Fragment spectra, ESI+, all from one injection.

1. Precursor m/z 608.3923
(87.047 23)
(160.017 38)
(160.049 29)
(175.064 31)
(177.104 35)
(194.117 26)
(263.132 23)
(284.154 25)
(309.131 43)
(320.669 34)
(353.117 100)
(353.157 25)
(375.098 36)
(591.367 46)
Tentative composition C26H58NO14+. This scan alone may not settle the call. Retention 3.0 min.

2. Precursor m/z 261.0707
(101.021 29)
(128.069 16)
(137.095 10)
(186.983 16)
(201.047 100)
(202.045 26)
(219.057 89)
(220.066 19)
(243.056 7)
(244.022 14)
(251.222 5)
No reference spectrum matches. Tentative formulas, best first: C7H14N2NaO7+ (score 0.15, explains 77%). Precursor loses C2H2O to 219.057, C2H4O2 to 201.047. Retention 3.1 min.

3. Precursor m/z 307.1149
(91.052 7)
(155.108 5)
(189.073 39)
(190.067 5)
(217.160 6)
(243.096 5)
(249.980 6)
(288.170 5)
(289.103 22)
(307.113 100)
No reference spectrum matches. Tentative formulas, best first: C15H19N2O3S+ (score 0.20, explains 74%). Precursor loses H2O to 289.103, CH2O2 + H2O to 243.096. Retention 3.1 min.

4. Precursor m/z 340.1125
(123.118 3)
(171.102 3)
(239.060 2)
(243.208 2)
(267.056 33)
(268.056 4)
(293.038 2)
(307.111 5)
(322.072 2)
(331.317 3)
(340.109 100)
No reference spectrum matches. Tentative formulas, best first: C19H19NO3P+ (score 0.76, explains 68%). If right, neutral C19H18NO3P, [M+H]+. By mass alone: 123.118 C9H15+. Retention 3.2 min.

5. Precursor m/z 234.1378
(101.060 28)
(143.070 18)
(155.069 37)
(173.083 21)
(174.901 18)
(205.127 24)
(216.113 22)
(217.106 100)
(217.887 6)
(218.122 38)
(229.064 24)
Tentative composition C10H20NO5+. The call may need more than this one scan. Retention 3.2 min.
Peak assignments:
- 101.060 C5H9O2+
- 143.070 C7H11O3+
- 173.083 C8H13O4+
- 217.106 C10H17O5+
Possible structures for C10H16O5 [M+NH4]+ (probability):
- Lactone G (AA-DEG), O=C1CCCCC(=O)OCCOCCO1: 49%
- something else: 51%

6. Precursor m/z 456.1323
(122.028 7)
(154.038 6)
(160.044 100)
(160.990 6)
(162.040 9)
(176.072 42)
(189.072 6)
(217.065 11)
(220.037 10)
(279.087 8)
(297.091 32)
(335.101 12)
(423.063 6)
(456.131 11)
Tentative composition C19H26N3O6S2+. This scan alone may not settle the call. Retention 3.2 min.
Peak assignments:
- 122.028 C3H8NO2S+
- 160.044 C6H10NO2S+
- 176.072 C10H10NO2+
- 335.101 C14H23O5S2+
- 456.131 C19H26N3O6S2+ precursor
Possible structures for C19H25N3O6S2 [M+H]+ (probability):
- benzylpenicilloyl-cysteine, CC1(C)SC(C(NC(=O)Cc2ccccc2)C(=O)NC(CS)C(=O)O)NC1C(=O)O: 32%
- something else: 68%

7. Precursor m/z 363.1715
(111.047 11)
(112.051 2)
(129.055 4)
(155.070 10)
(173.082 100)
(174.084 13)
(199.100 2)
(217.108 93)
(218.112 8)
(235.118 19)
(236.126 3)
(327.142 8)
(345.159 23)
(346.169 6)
Tentatively O=C(O)CCCCC(=O)OCCOCCOC(=O)CCCCC(=O)O (C16H26O9, [M+H]+). Likely class: Carboxylic acids and derivatives. Retention 3.2 min.
Peak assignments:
- 155.070 C8H11O3+
- 173.082 C8H13O4+
- 217.108 C10H17O5+
- 235.118 C10H19O6+
- 327.142 C16H23O7+
- 345.159 C16H25O8+
Possible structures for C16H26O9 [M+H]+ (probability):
- O=C(O)CCCCC(=O)OCCOCCOC(=O)CCCCC(=O)O: 55%
- something else: 45%

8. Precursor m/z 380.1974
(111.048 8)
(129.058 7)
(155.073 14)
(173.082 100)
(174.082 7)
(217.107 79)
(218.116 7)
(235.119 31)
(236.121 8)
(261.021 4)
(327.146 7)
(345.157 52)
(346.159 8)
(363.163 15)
[M+NH4]+ of C16H26O9, probably O=C(O)CCCCC(=O)OCCOCCOC(=O)CCCCC(=O)O. Retention 3.2 min.
Peak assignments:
- 173.082 C8H13O4+ (*CCOC(=O)CCCCC(=O)O)
- 217.107 C10H17O5+ (*CCOCCOC(=O)CCCCC(=O)O)
- 235.119 C10H19O6+ (*OCCOCCOC(=O)CCCCC(=O)O)
- 327.146 C16H23O7+
- 345.157 C16H25O8+
- 363.163 C16H27O9+
Possible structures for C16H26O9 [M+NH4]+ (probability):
- O=C(O)CCCCC(=O)OCCOCCOC(=O)CCCCC(=O)O: 75%
- something else: 25%

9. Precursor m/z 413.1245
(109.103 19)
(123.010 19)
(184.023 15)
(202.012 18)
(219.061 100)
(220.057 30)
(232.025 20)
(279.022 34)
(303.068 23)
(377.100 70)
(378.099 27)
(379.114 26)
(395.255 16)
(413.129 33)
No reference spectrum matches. No confident formula. Precursor loses 2 H2O to 377.100. By mass alone: 109.103 C8H13+. Retention 3.2 min.

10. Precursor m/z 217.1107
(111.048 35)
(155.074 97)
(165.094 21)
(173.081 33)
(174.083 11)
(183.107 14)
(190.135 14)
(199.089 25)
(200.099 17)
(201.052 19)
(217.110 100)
Composition C10H17O5+; not identified further. May be an in-source fragment. Much of the strong signal is not assigned to this ion. Retention 3.3 min.

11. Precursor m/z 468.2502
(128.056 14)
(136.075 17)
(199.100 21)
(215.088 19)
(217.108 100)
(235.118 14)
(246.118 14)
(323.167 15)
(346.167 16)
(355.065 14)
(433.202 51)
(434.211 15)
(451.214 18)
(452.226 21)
Tentative composition C20H38NO11+. This scan alone may not settle the call. Retention 3.5 min.

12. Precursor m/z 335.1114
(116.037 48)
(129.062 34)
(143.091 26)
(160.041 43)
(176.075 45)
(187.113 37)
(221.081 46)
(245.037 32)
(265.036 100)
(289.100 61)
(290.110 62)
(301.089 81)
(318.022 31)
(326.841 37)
Tentative composition C16H19N2O4S+. This scan alone may not settle the call. Retention 3.5 min.
Peak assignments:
- 143.091 C8H15S+
- 160.041 C9H6NO2+
- 176.075 C7H14NO2S+
- 187.113 C13H15O+
- 221.081 C12H13O4+
- 245.037 C12H9N2O2S+
- 289.100 C15H17N2O2S+

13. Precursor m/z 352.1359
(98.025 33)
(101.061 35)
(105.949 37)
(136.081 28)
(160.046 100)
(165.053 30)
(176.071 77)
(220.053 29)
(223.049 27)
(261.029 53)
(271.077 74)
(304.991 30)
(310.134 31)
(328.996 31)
Composition C16H22N3O4S+; not identified further. This scan alone may not settle the call. Retention 3.6 min.
Peak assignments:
- 98.025 C4H4NO2+
- 101.061 C5H9O2+
- 136.081 C5H14NOS+
- 176.071 C10H10NO2+
- 223.049 C13H7N2O2+
- 271.077 C11H15N2O4S+

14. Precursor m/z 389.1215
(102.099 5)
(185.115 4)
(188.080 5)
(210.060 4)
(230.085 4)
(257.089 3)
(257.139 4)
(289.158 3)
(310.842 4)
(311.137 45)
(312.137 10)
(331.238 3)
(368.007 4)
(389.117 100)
Tentative composition C17H22N2NaO5S+. This scan alone may not settle the call. Retention 3.6 min.
Peak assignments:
- 210.060 C10H12NO2S+
- 257.089 C12H14N2NaO3+
- 289.158 C16H21N2O3+
- 311.137 C16H20N2NaO3+
- 389.117 C17H22N2NaO5S+ precursor
Possible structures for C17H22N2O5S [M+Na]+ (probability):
- COC(=O)C(NC(=O)Cc1ccccc1)C1NC(C(=O)O)C(C)(C)S1: 43%
- something else: 57%

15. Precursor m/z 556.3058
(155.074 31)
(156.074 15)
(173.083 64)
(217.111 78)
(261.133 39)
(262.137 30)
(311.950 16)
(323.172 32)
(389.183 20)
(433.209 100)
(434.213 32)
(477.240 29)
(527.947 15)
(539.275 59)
Tentative composition C24H46NO13+. This scan alone may not settle the call. Retention 3.6 min.
Peak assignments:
- 173.083 C8H13O4+
- 261.133 C12H21O6+
- 323.172 C14H27O8+
- 477.240 C22H37O11+
- 539.275 C24H43O13+

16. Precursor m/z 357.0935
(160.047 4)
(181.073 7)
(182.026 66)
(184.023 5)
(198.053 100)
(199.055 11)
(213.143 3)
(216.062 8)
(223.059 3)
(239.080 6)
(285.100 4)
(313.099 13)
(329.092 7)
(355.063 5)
C16H18N2NaO4S+; most likely C16H18N2O4S as [M+Na]+. No structure assigned. Retention 3.7 min.
Peak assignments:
- 181.073 C10H10N2Na+
- 184.023 C11H6NS+
- 198.053 C10H9NNaO2+
- 239.080 C12H12N2NaO2+
- 313.099 C15H18N2NaO2S+
- 329.092 C15H18N2NaO3S+
Possible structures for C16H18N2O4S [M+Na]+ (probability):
- Penicillin G, CC1(C)SC2C(NC(=O)Cc3ccccc3)C(=O)N2C1C(=O)O: 24%
- Cc1ccc(C(=O)NC2C(=O)N3C2SC(C)(C)C3C(=O)O)cc1: 10%
- something else: 66%

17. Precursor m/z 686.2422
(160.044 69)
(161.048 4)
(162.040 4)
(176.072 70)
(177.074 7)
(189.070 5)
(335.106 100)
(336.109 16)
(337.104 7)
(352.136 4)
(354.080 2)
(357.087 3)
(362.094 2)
Tentative composition C32H40N5O8S2+. Another ion of the same compound would help confirm this. Retention 3.7 min.
Peak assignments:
- 160.044 C6H10NO2S+
- 176.072 C10H10NO2+

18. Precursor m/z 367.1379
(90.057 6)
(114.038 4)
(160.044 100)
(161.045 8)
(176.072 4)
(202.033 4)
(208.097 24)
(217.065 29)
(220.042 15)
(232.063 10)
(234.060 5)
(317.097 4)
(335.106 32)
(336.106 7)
[M+H]+ of C17H22N2O5S, probably COC(=O)C(NC(=O)Cc1ccccc1)C1NC(C(=O)O)C(C)(C)S1. Likely class: Carboxylic acids and derivatives. Retention 3.7 min.
Peak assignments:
- 90.057 C3H8NO2+
- 114.038 C5H8NS+
- 160.044 C6H10NO2S+ (*C1NC(C(=O)O)C(C)(C)S1)
- 176.072 C10H10NO2+
- 202.033 C11H8NOS+
- 208.097 C11H14NO3+ (*C(NC(=O)Cc1ccccc1)C(=O)OC)
- 234.060 C12H12NO2S+
- 317.097 C16H17N2O3S+
- 335.106 C16H19N2O4S+
Possible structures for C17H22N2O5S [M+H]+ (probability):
- COC(=O)C(NC(=O)Cc1ccccc1)C1NC(C(=O)O)C(C)(C)S1: 71%
- something else: 29%

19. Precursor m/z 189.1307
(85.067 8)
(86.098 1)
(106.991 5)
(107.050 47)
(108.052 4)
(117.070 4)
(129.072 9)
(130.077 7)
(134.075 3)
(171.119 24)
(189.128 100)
Tentative composition C13H17O+. This scan alone may not settle the call. Retention 3.9 min.
Peak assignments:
- 85.067 C5H9O+
- 107.050 C7H7O+
- 117.070 C9H9+
- 129.072 C10H9+
- 171.119 C13H15+
- 189.128 C13H17O+ precursor

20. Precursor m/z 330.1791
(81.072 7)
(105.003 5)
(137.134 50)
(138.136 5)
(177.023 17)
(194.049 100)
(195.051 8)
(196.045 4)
C16H28NO4S+; most likely C16H27NO4S as [M+H]+. No structure assigned. Retention 3.9 min.
Peak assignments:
- 81.072 C6H9+
- 137.134 C10H17+
- 177.023 C6H9O4S+
- 194.049 C6H12NO4S+
Possible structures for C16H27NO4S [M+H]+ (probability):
- CC1(C)C2CCC1(C)C(OC(=O)CCSCC(N)C(=O)O)C2 (in silico): 15%
- something else: 85%

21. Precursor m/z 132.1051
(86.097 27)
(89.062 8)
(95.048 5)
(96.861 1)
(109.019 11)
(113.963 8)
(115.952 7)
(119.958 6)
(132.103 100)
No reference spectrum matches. No confident formula. By mass alone: 89.062 C4H9O2+. Retention 3.9 min.

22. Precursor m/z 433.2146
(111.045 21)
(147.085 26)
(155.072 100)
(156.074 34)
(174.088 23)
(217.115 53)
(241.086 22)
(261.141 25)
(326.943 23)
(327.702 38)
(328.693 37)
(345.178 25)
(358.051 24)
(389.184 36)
Tentative composition C20H33O10+. This scan alone may not settle the call. Retention 4.0 min.

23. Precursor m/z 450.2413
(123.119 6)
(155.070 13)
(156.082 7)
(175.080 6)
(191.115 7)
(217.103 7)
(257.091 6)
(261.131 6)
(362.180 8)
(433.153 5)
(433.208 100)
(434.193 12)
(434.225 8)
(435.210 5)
Tentatively 1,4,7,14,17,20-hexaoxacyclohexacosane-8,13,21,26-tetrone, O=C1CCCCC(=O)OCCOCCOC(=O)CCCCC(=O)OCCOCCO1 (C20H32O10, [M+NH4]+). This scan alone may not settle the call. Retention 4.0 min.
Peak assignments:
- 123.119 C9H15+
- 155.070 C8H11O3+
- 156.082 C11H10N+
- 217.103 C17H13+
- 362.180 C16H28NO8+
- 433.208 C20H33O10+
Possible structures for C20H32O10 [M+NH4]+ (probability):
- 1,4,7,14,17,20-hexaoxacyclohexacosane-8,13,21,26-tetrone, O=C1CCCCC(=O)OCCOCCOC(=O)CCCCC(=O)OCCOCCO1: 62%
- something else: 38%

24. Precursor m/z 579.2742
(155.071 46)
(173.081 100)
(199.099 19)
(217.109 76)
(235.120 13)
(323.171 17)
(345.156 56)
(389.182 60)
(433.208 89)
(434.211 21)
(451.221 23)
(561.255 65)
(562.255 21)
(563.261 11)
Tentative composition C26H43O14+. This scan alone may not settle the call. Retention 4.0 min.
Peak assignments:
- 155.071 C8H11O3+
- 173.081 C8H13O4+
- 199.099 C10H15O4+
- 217.109 C10H17O5+
- 235.120 C10H19O6+
- 323.171 C14H27O8+
- 345.156 C16H25O8+
- 389.182 C18H29O9+
- 433.208 C20H33O10+
- 451.221 C20H35O11+
- 561.255 C26H41O13+
Possible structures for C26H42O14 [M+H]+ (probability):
- O=C(O)CCCCC(=O)OCCOCCOC(=O)CCCCC(=O)OCCOCCOC(=O)CCCCC(=O)O (in silico): 11%
- something else: 89%

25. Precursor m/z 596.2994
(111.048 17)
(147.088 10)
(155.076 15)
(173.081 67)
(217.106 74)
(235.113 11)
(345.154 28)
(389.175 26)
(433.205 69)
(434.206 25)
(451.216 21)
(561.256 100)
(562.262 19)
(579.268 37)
Tentative composition C26H46NO14+. Retention 4.0 min.
Peak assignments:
- 173.081 C8H13O4+
- 217.106 C10H17O5+
- 235.113 C17H15O+
- 345.154 C16H25O8+
- 433.205 C20H33O10+
- 451.216 C20H35O11+
- 561.256 C26H41O13+
- 579.268 C26H43O14+

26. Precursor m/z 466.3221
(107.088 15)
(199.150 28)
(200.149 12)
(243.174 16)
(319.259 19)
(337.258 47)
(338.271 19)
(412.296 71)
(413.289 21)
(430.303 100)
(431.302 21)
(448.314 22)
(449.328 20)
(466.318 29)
Tentative composition C26H44NO6+. Retention 4.2 min.

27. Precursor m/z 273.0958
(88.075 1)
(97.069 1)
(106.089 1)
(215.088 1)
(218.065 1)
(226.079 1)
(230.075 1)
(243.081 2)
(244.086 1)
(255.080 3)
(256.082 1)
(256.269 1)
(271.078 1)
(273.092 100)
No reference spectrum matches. No confident formula. By mass alone: 88.075 C4H10NO+. Retention 4.5 min.

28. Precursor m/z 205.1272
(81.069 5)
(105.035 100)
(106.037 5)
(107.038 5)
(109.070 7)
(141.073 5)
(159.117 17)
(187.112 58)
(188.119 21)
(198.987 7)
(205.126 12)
C10H21O2S+; most likely C10H20O2S as [M+H]+. No structure assigned. Retention 4.5 min.

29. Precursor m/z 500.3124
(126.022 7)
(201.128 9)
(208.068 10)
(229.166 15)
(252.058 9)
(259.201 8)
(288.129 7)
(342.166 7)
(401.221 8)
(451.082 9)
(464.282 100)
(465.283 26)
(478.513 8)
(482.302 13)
C26H46NO6S+; most likely C26H45NO6S as [M+H]+. No structure assigned. Retention 4.8 min.
Peak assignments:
- 126.022 C2H8NO3S+
- 201.128 C14H17O+
- 288.129 C13H22NO4S+
- 464.282 C26H42NO4S+
Possible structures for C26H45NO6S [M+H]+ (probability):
- Taurodeoxycholic acid, CC(CCC(=O)NCCS(=O)(=O)O)C1CCC2C3CCC4CC(O)CCC4(C)C3CC(O)C12C: 11%
- CC(CCC(=O)NCCS(=O)(=O)O)C1CCC2C3C(O)CC4C(O)CCCC4(C)C3CCC12C: 6%
- CC(CCC(=O)NCCS(=O)(=O)O)C1CCC2C1C(C)CC1C2C(O)CC2CC(O)CCC21C: 4%
- something else: 79%

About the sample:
Source: Homo sapiens
MS platform: maXis
Preparation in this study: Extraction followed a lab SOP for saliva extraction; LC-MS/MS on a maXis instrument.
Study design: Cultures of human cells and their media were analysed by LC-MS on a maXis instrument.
Material: cell culture
Method: maXis
Study: Human cell cultures
Tags: cell cultures, media
MassIVE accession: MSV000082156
